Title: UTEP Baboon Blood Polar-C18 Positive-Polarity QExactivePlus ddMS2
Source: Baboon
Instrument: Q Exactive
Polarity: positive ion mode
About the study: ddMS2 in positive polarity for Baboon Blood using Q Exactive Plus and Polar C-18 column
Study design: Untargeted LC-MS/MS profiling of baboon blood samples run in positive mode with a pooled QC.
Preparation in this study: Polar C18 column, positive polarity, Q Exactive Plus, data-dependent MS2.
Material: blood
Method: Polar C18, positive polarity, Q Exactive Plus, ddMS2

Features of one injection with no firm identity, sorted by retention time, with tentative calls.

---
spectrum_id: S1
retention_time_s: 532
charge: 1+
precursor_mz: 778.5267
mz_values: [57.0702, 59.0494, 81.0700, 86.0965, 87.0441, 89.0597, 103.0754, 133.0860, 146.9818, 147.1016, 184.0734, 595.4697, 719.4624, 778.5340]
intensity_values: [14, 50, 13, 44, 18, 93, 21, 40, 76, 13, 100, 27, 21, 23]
Low-mass fragments fit 147.1016 C7H15O3+, 133.0860 C6H13O3+, 103.0754 C5H11O2+, 89.0597 C4H9O2+, 87.0441 C4H7O2+, 86.0965 C5H12N+, 81.0700 C6H9+, 59.0494 C3H7O+, 57.0702 C4H9+. Possible markers: 133.0860 (polyethylene glycol unit), 89.0597 (polyethylene glycol unit).

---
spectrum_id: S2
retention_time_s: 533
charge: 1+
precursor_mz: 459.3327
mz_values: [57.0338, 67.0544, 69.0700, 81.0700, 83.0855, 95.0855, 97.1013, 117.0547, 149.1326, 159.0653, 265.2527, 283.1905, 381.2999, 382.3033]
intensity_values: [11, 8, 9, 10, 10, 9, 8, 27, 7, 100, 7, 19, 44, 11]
assignment: ["C3H5O+", "C5H7+", "C5H9+", "C6H9+", "C6H11+", "C7H11+", "C7H13+", "C5H9O3+", "C11H17+", "C7H11O4+", "C18H33O+", "C16H27O4+", "C23H41O4+ loss of C2H6O3", null]
Ion formula probably C25H47O7+.

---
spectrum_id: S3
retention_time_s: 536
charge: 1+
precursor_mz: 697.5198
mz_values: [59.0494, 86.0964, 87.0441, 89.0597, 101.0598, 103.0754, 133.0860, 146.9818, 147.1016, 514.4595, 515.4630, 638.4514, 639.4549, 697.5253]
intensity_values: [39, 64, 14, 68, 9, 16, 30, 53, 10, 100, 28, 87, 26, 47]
Low-mass fragments fit 147.1016 C7H15O3+, 133.0860 C6H13O3+, 103.0754 C5H11O2+, 101.0598 C5H9O2+, 89.0597 C4H9O2+, 87.0441 C4H7O2+, 86.0964 C5H12N+, 59.0494 C3H7O+. Possible markers: 133.0860 (polyethylene glycol unit), 89.0597 (polyethylene glycol unit).

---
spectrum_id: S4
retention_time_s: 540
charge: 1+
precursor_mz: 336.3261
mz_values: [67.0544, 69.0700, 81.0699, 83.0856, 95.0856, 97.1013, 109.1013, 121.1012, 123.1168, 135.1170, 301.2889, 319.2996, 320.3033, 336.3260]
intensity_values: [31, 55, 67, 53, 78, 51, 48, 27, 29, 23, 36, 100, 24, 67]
assignment: ["C5H7+", "C5H9+", "C6H9+", "C6H11+", "C7H11+", "C7H13+", "C8H13+", "C9H13+", "C9H15+", "C10H15+", "C22H37+ loss of H2O + NH3", "C22H39O+ loss of NH3", null, "C22H42NO+ (precursor)"]
A weak lead: FA 22:2 amide, C22H41NO, [M+H]+.

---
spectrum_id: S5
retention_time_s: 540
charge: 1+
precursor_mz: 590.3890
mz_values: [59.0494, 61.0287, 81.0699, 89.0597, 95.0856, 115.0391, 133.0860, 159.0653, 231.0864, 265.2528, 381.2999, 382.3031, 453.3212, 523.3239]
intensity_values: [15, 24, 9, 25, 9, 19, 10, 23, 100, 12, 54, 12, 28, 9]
Low-mass fragments fit 159.0653 C7H11O4+, 133.0860 C6H13O3+, 115.0391 C5H7O3+, 95.0856 C7H11+, 89.0597 C4H9O2+, 81.0699 C6H9+, 61.0287 C2H5O2+, 59.0494 C3H7O+. Possible markers: 89.0597 (polyethylene glycol unit).

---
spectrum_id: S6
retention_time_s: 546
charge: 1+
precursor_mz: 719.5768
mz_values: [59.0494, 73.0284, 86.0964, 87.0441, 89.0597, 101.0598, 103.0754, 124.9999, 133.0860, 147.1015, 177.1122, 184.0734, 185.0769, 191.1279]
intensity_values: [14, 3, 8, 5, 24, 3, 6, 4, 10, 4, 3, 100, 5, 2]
Low-mass fragments fit 133.0860 C6H13O3+, 103.0754 C5H11O2+, 89.0597 C4H9O2+, 86.0964 C5H12N+, 59.0494 C3H7O+. Possible markers: 89.0597 (polyethylene glycol unit).

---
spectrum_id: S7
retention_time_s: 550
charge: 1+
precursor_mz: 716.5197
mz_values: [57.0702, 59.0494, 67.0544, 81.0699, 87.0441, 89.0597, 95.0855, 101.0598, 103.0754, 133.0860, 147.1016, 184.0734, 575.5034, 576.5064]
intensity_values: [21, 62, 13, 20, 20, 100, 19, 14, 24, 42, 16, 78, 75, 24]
assignment: ["C4H9+", "C3H7O+", "C5H7+", "C6H9+", "C4H7O2+", null, "C7H11+", "C5H9O2+", "C5H11O2+", null, "C7H15O3+", "C5H15NO4P+", "C37H67O4+", null]
Ion formula probably C39H75NO8P+. Class: Glycerophospholipids. A better scan would help confirm this.

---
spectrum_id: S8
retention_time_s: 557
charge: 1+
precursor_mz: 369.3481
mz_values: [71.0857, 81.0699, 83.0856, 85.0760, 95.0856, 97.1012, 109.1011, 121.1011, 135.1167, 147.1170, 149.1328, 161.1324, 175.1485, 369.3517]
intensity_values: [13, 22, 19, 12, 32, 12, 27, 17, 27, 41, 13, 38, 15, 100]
Candidate ion formulas, none certain: C22H45N2O2+ (score 0.60, explains 100%). Top candidate: [M+H]+ of C22H44N2O2. Under C22H45N2O2+: fragments: 175.1485 C13H19+, 161.1324 C12H17+, 149.1328 C11H17+, 147.1170 C11H15+, 135.1167 C10H15+, 121.1011 C9H13+, 109.1011 C8H13+, 97.1012 C7H13+, 95.0856 C7H11+, 85.0760 C4H9N2+, 83.0856 C6H11+, 81.0699 C6H9+, 71.0857 C5H11+.

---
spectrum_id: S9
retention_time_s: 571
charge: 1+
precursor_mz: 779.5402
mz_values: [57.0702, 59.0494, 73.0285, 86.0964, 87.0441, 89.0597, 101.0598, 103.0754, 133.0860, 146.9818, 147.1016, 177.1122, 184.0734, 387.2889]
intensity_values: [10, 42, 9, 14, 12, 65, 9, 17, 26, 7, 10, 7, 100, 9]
Low-mass fragments fit 147.1016 C7H15O3+, 133.0860 C6H13O3+, 103.0754 C5H11O2+, 101.0598 C5H9O2+, 89.0597 C4H9O2+, 87.0441 C4H7O2+, 86.0964 C5H12N+, 73.0285 C3H5O2+, 59.0494 C3H7O+, 57.0702 C4H9+. Possible markers: 133.0860 (polyethylene glycol unit), 89.0597 (polyethylene glycol unit).

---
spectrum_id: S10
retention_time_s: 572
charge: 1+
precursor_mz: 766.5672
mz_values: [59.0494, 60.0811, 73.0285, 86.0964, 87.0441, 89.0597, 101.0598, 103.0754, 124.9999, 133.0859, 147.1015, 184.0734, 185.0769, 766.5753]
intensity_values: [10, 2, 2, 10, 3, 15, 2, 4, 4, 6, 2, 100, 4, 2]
Low-mass fragments fit 133.0859 C6H13O3+, 89.0597 C4H9O2+, 86.0964 C5H12N+, 59.0494 C3H7O+. Possible markers: 89.0597 (polyethylene glycol unit).

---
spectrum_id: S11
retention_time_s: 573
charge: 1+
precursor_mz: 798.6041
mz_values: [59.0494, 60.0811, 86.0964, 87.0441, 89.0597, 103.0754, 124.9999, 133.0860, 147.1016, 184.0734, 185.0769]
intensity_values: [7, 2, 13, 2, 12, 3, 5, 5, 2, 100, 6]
assignment: ["C3H7O+", null, "C5H12N+", null, null, null, "C2H6O4P+", null, null, "C5H15NO4P+", null]
Ion formula probably C45H85NO8P+. Class: Glycerophospholipids.

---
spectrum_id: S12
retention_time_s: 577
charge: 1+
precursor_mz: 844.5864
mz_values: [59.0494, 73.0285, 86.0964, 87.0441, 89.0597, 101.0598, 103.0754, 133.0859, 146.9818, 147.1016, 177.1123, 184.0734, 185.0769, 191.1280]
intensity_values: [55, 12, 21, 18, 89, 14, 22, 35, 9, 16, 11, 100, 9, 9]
assignment: ["C3H7O+", "C3H5O2+", "C5H12N+", "C4H7O2+", null, "C5H9O2+", "C5H11O2+", null, null, "C7H15O3+", null, "C5H15NO4P+", null, "C9H19O4+"]
Ion formula probably C49H83NO8P+.

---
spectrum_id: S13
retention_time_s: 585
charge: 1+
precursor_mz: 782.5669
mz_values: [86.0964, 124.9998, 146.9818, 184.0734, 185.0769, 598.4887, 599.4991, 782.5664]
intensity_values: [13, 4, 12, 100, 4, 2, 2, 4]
assignment: ["C5H12N+", null, "C2H5NaO4P+", null, null, null, null, "C42H82NNaO8P+ (precursor)"]
Ion formula probably C42H82NNaO8P+. Class: Glycerophospholipids.

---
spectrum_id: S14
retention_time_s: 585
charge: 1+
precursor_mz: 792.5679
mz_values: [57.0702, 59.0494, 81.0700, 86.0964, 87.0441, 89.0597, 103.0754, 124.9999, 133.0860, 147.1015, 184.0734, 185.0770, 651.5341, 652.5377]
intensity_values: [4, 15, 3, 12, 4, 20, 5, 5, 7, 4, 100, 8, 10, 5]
Low-mass fragments fit 133.0860 C6H13O3+, 103.0754 C5H11O2+, 89.0597 C4H9O2+, 86.0964 C5H12N+, 59.0494 C3H7O+. Possible markers: 89.0597 (polyethylene glycol unit).

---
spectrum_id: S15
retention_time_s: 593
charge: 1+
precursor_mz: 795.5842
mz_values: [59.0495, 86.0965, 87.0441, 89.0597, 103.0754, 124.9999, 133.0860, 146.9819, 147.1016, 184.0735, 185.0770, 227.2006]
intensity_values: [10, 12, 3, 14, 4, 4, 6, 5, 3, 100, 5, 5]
assignment: ["C3H7O+", "C5H12N+", null, null, null, null, null, null, null, "C5H15NO4P+", null, "C14H27O2+"]
Likely the lipid PC 33:1;O2 (C41H80NO10P, [M+NH4]+).

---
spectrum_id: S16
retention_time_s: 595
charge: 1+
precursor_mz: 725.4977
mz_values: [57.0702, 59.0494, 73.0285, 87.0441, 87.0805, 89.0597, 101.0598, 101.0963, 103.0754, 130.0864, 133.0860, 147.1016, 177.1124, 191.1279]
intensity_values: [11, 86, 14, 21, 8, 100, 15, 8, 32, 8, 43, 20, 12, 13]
Low-mass fragments fit 147.1016 C7H15O3+, 133.0860 C6H13O3+, 130.0864 C6H12NO2+, 103.0754 C5H11O2+, 101.0963 C6H13O+, 101.0598 C5H9O2+, 89.0597 C4H9O2+, 87.0805 C5H11O+, 87.0441 C4H7O2+, 73.0285 C3H5O2+, 59.0494 C3H7O+, 57.0702 C4H9+. Possible markers: 133.0860 (polyethylene glycol unit), 89.0597 (polyethylene glycol unit).

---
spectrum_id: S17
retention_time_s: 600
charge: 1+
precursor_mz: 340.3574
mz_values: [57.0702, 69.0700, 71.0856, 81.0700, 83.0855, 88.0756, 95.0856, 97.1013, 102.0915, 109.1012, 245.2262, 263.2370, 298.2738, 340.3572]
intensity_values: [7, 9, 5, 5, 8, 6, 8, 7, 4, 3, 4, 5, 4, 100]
assignment: ["C4H9+", "C5H9+", "C5H11+", "C6H9+", "C6H11+", "C4H10NO+", "C7H11+", "C7H13+", "C5H12NO+", "C8H13+", null, null, null, "C22H46NO+ (precursor)"]
C22H46NO+; most likely C22H45NO as [M+H]+. No structure assigned.
Possible structures for C22H45NO [M+H]+ (probability): Docosanamide, CCCCCCCCCCCCCCCCCCCCCC(N)=O (23%); something else (77%)

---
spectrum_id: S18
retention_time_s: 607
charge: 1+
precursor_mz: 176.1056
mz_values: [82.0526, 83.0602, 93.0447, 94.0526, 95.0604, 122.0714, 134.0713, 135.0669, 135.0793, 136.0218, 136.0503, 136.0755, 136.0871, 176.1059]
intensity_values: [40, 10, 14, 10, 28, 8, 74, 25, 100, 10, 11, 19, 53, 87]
Low-mass fragments fit 136.0871 C7H10N3+, 136.0755 C8H10NO+, 135.0669 C6H7N4+, 134.0713 C7H8N3+, 122.0714 C6H8N3+. Possible markers: 136.0755 (tyrosine immonium).

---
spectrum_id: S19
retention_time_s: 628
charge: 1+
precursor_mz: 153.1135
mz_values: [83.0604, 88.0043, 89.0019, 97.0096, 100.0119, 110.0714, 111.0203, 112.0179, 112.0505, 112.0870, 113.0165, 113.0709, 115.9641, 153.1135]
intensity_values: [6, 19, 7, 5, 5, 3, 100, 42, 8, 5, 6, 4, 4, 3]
The ion is C7H13N4+. Another ion of the same compound would help confirm this. Much of the strong signal is not assigned to this ion.

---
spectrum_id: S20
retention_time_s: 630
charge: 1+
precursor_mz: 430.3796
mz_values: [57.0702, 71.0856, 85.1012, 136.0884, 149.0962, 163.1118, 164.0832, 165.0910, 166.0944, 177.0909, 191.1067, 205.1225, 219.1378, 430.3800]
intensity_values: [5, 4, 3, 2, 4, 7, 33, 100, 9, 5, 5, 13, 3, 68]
Low-mass fragments fit 163.1118 C11H15O+. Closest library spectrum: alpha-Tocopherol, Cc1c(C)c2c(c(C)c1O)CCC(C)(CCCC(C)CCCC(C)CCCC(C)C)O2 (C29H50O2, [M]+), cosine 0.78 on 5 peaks; too weak to name it.

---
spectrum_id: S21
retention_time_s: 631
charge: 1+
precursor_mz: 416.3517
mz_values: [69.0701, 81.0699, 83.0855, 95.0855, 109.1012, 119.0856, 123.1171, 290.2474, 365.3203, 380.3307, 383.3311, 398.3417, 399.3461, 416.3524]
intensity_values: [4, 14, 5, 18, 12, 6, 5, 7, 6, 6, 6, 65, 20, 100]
assignment: ["C5H9+", "C6H9+", "C6H11+", "C7H11+", "C8H13+", "C9H11+", "C9H15+", "C19H32NO+", null, "C27H42N+ loss of 2 H2O", null, "C27H44NO+ loss of H2O", null, "C27H46NO2+ (precursor)"]
C27H46NO2+; most likely C27H45NO2 as [M+H]+. No structure assigned. Class: Steroids and steroid derivatives.
Possible structures for C27H45NO2 [M+H]+ (probability): CC(C)CCCC(C)C1CCC2C3CCC4CC(=NO)C5OC5C4(C)C3CCC12C (15%); CC(C)CCCC(C)C1CCC2C3CC(=NO)C4=CC(O)CCC4(C)C3CCC12C (13%); CC(C)CCCC(C)C1CCC2C3C(=NO)C=C4CC(O)CCC4(C)C3CCC12C (13%); something else (59%)

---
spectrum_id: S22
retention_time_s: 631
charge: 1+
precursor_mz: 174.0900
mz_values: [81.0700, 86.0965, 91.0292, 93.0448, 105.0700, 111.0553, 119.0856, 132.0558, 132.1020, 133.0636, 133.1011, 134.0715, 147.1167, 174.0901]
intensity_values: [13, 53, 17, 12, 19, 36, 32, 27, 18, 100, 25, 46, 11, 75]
Low-mass fragments fit 134.0715 C7H8N3+, 132.0558 C7H6N3+, 119.0856 C9H11+, 105.0700 C8H9+, 86.0965 C5H12N+, 81.0700 C6H9+. Possible markers: 86.0965 (leucine or isoleucine immonium).

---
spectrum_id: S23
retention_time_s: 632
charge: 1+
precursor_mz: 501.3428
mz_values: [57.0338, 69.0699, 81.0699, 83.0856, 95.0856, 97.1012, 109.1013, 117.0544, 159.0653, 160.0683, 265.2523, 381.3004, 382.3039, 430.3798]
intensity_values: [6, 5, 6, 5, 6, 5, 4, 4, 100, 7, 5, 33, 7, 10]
assignment: ["C3H5O+", "C5H9+", "C6H9+", "C6H11+", "C7H11+", "C7H13+", null, null, "C7H11O4+", null, "C18H33O+", "C23H41O4+", null, null]
C27H49O8+; most likely C27H48O8 as [M+H]+. No structure assigned.
Possible structures for C27H48O8 [M+H]+ (probability): 2,3-diacetyloxypropyl 12-acetyloxyoctadecanoate, CCCCCCC(CCCCCCCCCCC(=O)OCC(COC(C)=O)OC(C)=O)OC(C)=O (30%); CCCCCCCC(CCCCCCCCCC(=O)OCC(COC(C)=O)OC(C)=O)OC(C)=O (8%); 1,3-diacetyloxypropan-2-yl 12-acetyloxyoctadecanoate, CCCCCCC(CCCCCCCCCCC(=O)OC(COC(C)=O)COC(C)=O)OC(C)=O (5%); something else (57%)

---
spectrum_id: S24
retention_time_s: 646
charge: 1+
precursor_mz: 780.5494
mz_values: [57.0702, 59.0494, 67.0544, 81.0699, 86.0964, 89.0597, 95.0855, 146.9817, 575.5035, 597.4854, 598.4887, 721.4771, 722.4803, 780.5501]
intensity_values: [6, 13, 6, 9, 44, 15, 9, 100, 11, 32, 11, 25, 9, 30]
assignment: ["C4H9+", "C3H7O+", "C5H7+", "C6H9+", "C5H12N+", null, "C7H11+", "C2H5NaO4P+", "C37H67O4+", null, null, "C39H71NaO8P+ loss of C3H9N", null, "C42H80NNaO8P+ (precursor)"]
C42H80NNaO8P+; most likely C42H80NO8P as [M+Na]+. No structure assigned. Class: Glycerophospholipids.

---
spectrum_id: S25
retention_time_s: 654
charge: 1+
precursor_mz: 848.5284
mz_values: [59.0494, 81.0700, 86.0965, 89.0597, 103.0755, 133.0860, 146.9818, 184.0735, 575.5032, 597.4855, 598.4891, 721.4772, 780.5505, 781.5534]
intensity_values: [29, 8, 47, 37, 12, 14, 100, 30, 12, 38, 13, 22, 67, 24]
Low-mass fragments fit 133.0860 C6H13O3+, 103.0755 C5H11O2+, 89.0597 C4H9O2+, 86.0965 C5H12N+, 81.0700 C6H9+, 59.0494 C3H7O+. Possible markers: 89.0597 (polyethylene glycol unit).

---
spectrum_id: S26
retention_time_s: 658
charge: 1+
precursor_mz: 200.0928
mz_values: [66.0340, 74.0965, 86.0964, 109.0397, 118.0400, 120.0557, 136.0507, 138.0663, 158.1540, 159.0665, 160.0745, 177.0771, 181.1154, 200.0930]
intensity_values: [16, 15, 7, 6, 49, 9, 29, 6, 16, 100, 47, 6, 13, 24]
assignment: ["C4H4N+", null, null, null, "C6H4N3+ loss of C4H6N2", "C6H6N3+ loss of C4H4N2", null, null, null, "C8H7N4+ loss of C2H3N", "C8H8N4+•", null, null, "C10H10N5+ (precursor)"]
Ion formula probably C10H10N5+.

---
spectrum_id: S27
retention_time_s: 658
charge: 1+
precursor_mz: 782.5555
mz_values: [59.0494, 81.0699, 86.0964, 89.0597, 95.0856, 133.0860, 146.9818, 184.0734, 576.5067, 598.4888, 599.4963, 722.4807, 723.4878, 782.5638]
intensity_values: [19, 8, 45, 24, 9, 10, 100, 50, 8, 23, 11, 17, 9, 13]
Low-mass fragments fit 133.0860 C6H13O3+, 95.0856 C7H11+, 89.0597 C4H9O2+, 86.0964 C5H12N+, 81.0699 C6H9+, 59.0494 C3H7O+. Possible markers: 89.0597 (polyethylene glycol unit).

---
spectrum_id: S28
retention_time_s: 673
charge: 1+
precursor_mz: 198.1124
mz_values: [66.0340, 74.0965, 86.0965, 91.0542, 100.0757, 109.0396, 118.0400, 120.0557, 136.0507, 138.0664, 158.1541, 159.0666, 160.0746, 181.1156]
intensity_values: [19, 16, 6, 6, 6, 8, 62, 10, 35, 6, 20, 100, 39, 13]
Ion formula probably C10H16NO3+.

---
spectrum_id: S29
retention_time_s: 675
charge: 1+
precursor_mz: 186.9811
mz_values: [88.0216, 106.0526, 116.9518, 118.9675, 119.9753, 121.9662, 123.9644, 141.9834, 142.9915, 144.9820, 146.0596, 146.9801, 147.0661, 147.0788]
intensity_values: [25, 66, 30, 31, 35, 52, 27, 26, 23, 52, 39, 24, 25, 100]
Neutral losses: CO2 to 142.9915.
